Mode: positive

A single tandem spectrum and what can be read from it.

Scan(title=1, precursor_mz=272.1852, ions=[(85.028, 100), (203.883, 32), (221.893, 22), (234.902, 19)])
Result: Best ion formula, uncertain: C14H26NO4+.
Peak assignments: 85.028 = C4H5O2+
